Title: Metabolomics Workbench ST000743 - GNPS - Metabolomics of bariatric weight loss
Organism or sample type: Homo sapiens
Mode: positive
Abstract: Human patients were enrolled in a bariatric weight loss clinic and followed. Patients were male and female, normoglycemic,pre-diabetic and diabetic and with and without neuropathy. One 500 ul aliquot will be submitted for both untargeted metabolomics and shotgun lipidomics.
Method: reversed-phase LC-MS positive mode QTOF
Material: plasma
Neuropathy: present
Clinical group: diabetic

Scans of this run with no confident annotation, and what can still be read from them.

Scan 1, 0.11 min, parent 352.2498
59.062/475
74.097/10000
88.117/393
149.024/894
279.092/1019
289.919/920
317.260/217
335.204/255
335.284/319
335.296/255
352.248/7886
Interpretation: Ion formula probably C20H34NO4+. The call may need more than this one scan. Confidence 0.63.
Peak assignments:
  m/z 74.097 C4H12N+
  m/z 149.024 C8H5O3+
  m/z 352.248 C20H34NO4+ (precursor)

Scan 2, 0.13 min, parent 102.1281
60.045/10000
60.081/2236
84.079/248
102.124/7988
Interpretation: Mass differences fit C3H6 to 60.081. Low-mass fragments fit 60.081 C3H10N+. No formula scored well. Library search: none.

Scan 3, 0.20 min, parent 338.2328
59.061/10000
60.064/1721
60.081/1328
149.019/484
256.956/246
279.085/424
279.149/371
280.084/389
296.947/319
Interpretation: Low-mass fragments fit 60.081 C3H10N+, 59.061 C2H7N2+. Tentative formulas, best first: C20H28N5+ 0.14. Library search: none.

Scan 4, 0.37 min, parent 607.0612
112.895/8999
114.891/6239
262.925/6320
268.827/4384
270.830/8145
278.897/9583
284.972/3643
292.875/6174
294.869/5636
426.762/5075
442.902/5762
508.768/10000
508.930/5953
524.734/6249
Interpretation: Likely inorganic or metal-containing ion. Confidence 0.80.

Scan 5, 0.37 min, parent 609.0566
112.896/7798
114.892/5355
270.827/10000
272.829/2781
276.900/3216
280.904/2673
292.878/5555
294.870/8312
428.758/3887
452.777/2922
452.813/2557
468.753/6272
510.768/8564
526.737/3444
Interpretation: Likely inorganic or metal-containing ion. Confidence 0.65.

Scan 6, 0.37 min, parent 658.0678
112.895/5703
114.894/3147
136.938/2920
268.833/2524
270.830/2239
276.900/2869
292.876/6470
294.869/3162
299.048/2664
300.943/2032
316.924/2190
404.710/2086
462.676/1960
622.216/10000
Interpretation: Likely inorganic or metal-containing ion. Confidence 0.65.

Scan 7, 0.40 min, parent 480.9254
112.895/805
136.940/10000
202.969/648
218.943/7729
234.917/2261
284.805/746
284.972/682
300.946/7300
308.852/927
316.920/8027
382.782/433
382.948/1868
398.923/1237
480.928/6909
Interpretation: Likely inorganic or metal-containing ion. Confidence 0.80.

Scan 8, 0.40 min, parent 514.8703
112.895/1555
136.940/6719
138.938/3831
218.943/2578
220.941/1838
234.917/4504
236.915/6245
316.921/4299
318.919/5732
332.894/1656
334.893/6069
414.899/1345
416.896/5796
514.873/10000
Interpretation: Likely inorganic or metal-containing ion. Confidence 0.80.

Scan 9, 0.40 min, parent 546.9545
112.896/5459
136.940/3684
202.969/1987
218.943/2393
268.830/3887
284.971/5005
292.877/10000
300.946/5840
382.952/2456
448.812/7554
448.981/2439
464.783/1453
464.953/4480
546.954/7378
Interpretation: Likely inorganic or metal-containing ion. Confidence 0.80.

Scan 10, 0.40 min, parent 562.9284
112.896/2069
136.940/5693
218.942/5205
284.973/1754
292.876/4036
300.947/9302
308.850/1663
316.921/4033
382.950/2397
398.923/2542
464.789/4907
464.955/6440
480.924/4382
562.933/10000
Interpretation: Likely inorganic or metal-containing ion. Confidence 0.80.

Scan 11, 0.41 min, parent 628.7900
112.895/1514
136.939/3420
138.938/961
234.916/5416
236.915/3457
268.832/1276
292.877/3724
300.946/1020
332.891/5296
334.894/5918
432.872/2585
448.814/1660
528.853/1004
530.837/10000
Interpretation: Likely inorganic or metal-containing ion. Confidence 0.80.

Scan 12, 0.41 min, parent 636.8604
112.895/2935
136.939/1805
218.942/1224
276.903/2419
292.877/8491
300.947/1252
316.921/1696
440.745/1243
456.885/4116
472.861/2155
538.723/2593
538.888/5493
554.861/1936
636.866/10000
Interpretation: Likely inorganic or metal-containing ion. Confidence 0.80.

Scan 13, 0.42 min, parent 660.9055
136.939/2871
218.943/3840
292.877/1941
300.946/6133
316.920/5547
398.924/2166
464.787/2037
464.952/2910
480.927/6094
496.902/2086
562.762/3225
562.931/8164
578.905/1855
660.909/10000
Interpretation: Likely inorganic or metal-containing ion. Confidence 0.80.

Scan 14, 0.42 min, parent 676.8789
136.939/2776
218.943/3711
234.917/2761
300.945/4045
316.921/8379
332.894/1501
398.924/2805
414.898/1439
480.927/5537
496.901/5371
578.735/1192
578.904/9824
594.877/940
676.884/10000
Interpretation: Likely inorganic or metal-containing ion. Confidence 0.80.

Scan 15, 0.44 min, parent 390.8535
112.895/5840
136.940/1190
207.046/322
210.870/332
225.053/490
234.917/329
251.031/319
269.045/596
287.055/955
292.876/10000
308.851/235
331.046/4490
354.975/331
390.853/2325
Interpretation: Likely inorganic or metal-containing ion. Confidence 0.80.
